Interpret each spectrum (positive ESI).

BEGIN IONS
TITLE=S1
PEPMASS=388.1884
386.354 11
386.255 15
386.221 13
385.685 9
349.147 14
346.146 10
342.961 9
323.688 9
305.118 9
304.181 34
277.102 12
275.132 10
274.132 11 C18H16N3+
273.122 32 C15H17N2O3+
258.113 10 C15H16NO3+
249.091 11 C17H13O2+
246.134 11 C11H20NO5+
245.134 24 C19H17+
241.099 9
219.146 9
210.151 11 C12H20NO2+
207.033 9
185.108 10 C12H13N2+
185.015 11
183.160 11
180.099 20 C5H14N3O4+
175.029 10
131.007 10 C3H3N2O4+
127.069 11
126.054 35 C6H8NO2+
126.035 10
122.086 12
117.075 16
116.071 100 C5H10NO2+
98.060 18 C5H8NO+
86.094 19
END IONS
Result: Likely formula C20H25N3O5 ([M+H]+, ion C20H26N3O5+). This scan alone may not settle the call. (p = 0.93). RT 3.3 min.
Ranked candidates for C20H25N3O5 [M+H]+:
- O=CN1CCCC1C(=O)NC(Cc1ccccc1)C(=O)N1CCCC1C(=O)O (in silico): 0.18
- not listed: 0.82

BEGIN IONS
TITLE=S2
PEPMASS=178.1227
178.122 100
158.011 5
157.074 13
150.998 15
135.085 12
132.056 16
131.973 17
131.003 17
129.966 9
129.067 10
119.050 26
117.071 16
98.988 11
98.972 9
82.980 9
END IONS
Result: Ion formula probably C11H16NO+. This scan alone may not settle the call. RT 3.2 min.

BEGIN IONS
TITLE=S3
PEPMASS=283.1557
281.129 6
276.792 5
268.154 6
265.253 8
265.153 6
259.070 4
247.251 11
247.134 6 C15H19O3+ (2 H2O lost)
242.973 5
240.981 6
236.159 6
235.136 25
225.171 7
219.139 100 C14H19O2+ (CH2O2 + H2O lost)
217.133 5
204.090 7
202.135 4
202.113 5
193.089 4
189.129 8 C13H17O+ (C2H6O4 lost)
189.061 5
181.151 5
178.101 9
177.088 10
176.076 6
169.023 5
164.084 5
159.081 5
149.059 6 C9H9O2+
139.117 4
135.082 4 C9H11O+
130.065 5
124.122 4
121.098 5
111.115 12
95.085 9 C7H11+
END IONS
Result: Composition C15H23O5+; not identified further. This scan alone may not settle the call. (p = 0.96). RT 3.3 min.

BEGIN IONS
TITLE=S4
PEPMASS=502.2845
500.235 12
485.273 13
484.280 38
468.252 8
467.264 33
466.265 100 C25H40NO5S+ (2 H2O lost)
465.169 10
448.249 22 C25H38NO4S+ (3 H2O lost)
436.241 9 C20H38NO7S+ (C5H6 lost)
436.194 11
413.256 9
405.688 8
346.024 8
341.249 13
334.189 8 C15H28NO7+
323.239 29
305.228 15
300.144 9
297.228 9
272.124 9
246.743 8
237.122 8
229.150 14
227.147 9 C13H23OS+
225.067 11
220.148 9
203.047 12
199.152 11 C12H23S+
195.151 13
185.139 8
185.116 8 C10H17O3+
135.116 9 C10H15+
126.092 8 C7H12NO+
126.018 13 C5H4NO3+
121.108 13
120.076 10
END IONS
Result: Ion formula probably C25H44NO7S+. (p = 0.59). RT 3.5 min.

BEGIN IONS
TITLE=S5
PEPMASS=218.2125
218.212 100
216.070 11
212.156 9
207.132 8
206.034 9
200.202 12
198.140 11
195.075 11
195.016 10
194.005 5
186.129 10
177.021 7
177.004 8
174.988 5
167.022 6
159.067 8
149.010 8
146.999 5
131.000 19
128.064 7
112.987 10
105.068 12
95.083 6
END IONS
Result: Composition C12H28NO2+; not identified further. This scan alone may not settle the call. RT 3.5 min.

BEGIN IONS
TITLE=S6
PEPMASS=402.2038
394.690 8
386.703 11
386.271 14
374.161 9
355.116 11
350.670 10
350.153 8 C20H20N3O3+ (CH8O2 lost)
345.158 11
342.240 10
339.220 15
336.996 9
322.125 14
321.123 12 C19H17N2O3+ (C2H11NO2 lost)
309.207 18
306.077 8
289.151 12
289.112 13
288.147 13 C19H18N3+
287.138 57 C16H19N2O3+
274.103 10
270.057 11
243.086 17
235.055 9
230.964 10
217.071 9
212.143 8 C15H18N+
161.056 10 C5H9N2O4+
155.014 8
153.984 8
149.011 12
145.061 10 C5H9N2O3+
140.070 100 C7H10NO2+
129.102 13 C6H13N2O+
116.068 33
113.080 13
112.071 20
END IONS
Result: Likely formula C21H27N3O5 ([M+H]+, ion C21H28N3O5+). This scan alone may not settle the call. (p = 0.77). RT 3.4 min.

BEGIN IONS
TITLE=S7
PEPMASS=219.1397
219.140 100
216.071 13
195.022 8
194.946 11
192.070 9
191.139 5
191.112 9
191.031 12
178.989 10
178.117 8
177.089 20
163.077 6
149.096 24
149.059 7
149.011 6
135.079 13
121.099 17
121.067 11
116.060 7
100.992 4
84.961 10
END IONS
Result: Composition C14H19O2+; not identified further. This scan alone may not settle the call. RT 3.3 min.

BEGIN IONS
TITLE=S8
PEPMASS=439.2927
439.296 100 C22H39N4O5+ precursor
437.266 7
436.765 5
385.242 7 C18H33N4O5+ (C4H6 lost)
372.019 5
339.207 5 C21H27N2O2+
337.219 5
327.196 19
326.210 20
326.163 5
324.227 39 C17H30N3O3+
307.717 6
296.235 5
256.151 6
256.077 6
230.158 9
229.155 9 C11H21N2O3+
228.126 17
225.105 5
215.142 28 C15H19O+
212.143 8 C15H18N+
211.148 37 C16H19+
200.132 17
185.111 8
184.158 7
183.150 25 C10H19N2O+
173.144 7
166.124 5 C10H16NO+
159.820 4
155.983 5
137.112 5
121.104 6
118.076 4
117.075 5
116.073 40
86.094 11
END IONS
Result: Likely formula C22H38N4O5 ([M+H]+, ion C22H39N4O5+). (p = 0.93). RT 3.4 min.
Ranked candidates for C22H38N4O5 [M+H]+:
- CCC(C)C(N)C(=O)N1CCCC1C(=O)NC(CC(C)C)C(=O)N1CCCC1C(=O)O (in silico): 0.05
- CC(C)CC(N)C(=O)N1CCCC1C(=O)NC(CC(C)C)C(=O)N1CCCC1C(=O)O (in silico): 0.04
- CCC(C)C(NC(=O)C1CCCN1C(=O)C(N)CC(C)C)C(=O)N1CCCC1C(=O)O (in silico): 0.03
- not listed: 0.88

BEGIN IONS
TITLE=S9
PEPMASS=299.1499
283.149 9
281.180 13
275.128 9
271.083 7
259.136 6
258.967 7
250.061 8
229.152 6
223.160 6
188.164 7
188.073 7
184.073 6
183.128 13
182.117 27
171.000 8
166.075 6
165.076 43 C6H13O5+
154.122 16
148.064 7
147.065 16 C6H11O4+
139.032 10
136.083 8
136.053 6
135.080 100 C9H11O+
129.055 36 C6H9O3+
120.081 6
114.057 7
111.044 9 C6H7O2+
108.089 8
107.044 7
105.069 6 C8H9+
103.037 7
91.038 7 C3H7O3+
90.052 7
87.043 7 C4H7O2+
86.096 8
END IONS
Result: Ion formula probably C15H23O6+. This scan alone may not settle the call. (p = 0.77). RT 3.2 min.
Ranked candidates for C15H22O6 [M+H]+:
- CC(=O)C1CCC(C)C2CCC3(C)OOC12C(OC=O)O3: 0.06
- CC1CCC2C(C)(O)C(=O)OC3OC4(C)CCC1C32OO4: 0.04
- not listed: 0.90

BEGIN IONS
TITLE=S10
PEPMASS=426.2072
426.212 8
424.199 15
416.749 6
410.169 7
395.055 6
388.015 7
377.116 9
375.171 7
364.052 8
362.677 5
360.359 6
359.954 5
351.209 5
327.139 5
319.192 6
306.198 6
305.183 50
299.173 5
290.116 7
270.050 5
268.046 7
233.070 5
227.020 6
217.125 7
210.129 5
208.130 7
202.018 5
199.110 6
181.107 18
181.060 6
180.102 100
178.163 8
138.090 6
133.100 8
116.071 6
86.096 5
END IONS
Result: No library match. No confident formula. Small ions: 116.071 C5H10NO2+, 86.096 C5H12N+. RT 3.5 min.

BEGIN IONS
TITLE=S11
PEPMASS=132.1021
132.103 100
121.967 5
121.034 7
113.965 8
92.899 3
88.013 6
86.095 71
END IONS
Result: Composition C6H14NO2+; not identified further. This scan alone may not settle the call. RT 3.3 min.

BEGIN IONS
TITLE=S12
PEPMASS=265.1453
262.095 17
255.922 16
250.816 22
247.246 21
246.233 12
241.838 15
239.068 9
220.147 32
219.139 100 C14H19O2+ (CH2O2 lost)
215.106 11 C14H15O2+ (CH6O2 lost)
203.112 7
190.046 5
189.168 9
181.130 15
179.107 11 C11H15O2+ (C4H6O2 lost)
178.100 13
178.077 7
177.099 8
177.055 15 C10H9O3+ (C5H12O lost)
172.125 11
171.088 17
171.047 21
163.075 17 C10H11O2+
141.064 10
123.082 15 C8H11O+
112.986 12 C4HO4+
102.089 16
87.100 17
END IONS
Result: Ion formula probably C15H21O4+. (p = 0.60). RT 3.3 min.

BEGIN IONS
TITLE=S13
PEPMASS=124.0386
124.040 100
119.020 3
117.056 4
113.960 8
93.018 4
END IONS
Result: Ion formula probably C6H6NO2+. RT 3.3 min.

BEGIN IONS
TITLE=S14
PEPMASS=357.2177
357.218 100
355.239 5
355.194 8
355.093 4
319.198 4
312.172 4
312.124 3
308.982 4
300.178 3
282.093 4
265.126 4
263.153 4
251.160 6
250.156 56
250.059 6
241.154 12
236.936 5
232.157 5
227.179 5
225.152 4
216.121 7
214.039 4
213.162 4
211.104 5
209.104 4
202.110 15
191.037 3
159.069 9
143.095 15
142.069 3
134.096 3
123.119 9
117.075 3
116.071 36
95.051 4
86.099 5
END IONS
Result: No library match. Tentative formulas, best first: C21H29N2O3+ 0.24. Small ions: 116.071 C5H10NO2+. RT 3.2 min.

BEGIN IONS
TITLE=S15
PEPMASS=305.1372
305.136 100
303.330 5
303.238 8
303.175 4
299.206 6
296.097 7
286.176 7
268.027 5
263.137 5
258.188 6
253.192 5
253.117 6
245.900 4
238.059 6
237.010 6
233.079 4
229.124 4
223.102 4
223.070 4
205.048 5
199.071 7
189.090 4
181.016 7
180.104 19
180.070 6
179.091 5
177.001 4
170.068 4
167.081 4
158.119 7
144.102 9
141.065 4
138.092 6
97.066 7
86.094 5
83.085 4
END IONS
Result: Ion formula probably C15H22NaO5+. This scan alone may not settle the call. RT 3.3 min.

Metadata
Sample origin: Mus musculus
Instrument: maXis
Study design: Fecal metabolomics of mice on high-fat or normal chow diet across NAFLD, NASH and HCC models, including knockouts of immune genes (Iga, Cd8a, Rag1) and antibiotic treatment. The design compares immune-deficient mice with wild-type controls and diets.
Sample metadata: material: feces; health: obese no IgA; treatment: high-fat diet; method: reverse phase C18, ESI positive, maXis Impact HD; extract: ethanol-water (9:1); strain: C57Bl/6; genotype: Iga knockout; time: 11 months; antibiotics: none
Data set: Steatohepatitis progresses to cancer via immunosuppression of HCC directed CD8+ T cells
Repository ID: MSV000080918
